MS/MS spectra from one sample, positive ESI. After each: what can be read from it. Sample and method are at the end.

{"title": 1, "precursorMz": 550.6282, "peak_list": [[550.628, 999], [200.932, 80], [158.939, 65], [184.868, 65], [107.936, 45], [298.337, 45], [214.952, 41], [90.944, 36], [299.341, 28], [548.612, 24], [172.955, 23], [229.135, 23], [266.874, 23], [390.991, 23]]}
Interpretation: Reads as inorganic or metal-containing ion. (p = 0.80). Retention time: 9.2 min.

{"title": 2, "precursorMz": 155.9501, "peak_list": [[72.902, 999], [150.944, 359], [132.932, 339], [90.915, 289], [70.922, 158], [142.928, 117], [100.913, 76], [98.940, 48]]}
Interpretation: Reads as inorganic or metal-containing ion. (p = 0.80). Retention time: 9.4 min.

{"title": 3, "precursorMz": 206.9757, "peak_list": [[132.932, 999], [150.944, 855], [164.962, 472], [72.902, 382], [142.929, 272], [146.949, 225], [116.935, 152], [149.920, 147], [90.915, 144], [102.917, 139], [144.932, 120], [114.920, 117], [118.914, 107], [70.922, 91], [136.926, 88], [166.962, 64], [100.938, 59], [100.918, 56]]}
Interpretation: Reads as inorganic or metal-containing ion. (p = 0.80). Retention time: 9.5 min.

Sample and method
Species: Propionibacterium sp.
Mass spectrometer: impact HD
Medium: TSB
Material: culture extract of skin isolate
Extract: SPE HLB, 100% MeOH elution
Setting: human skin isolate
Data set: Human Skin Microbiome Isolates
Keywords: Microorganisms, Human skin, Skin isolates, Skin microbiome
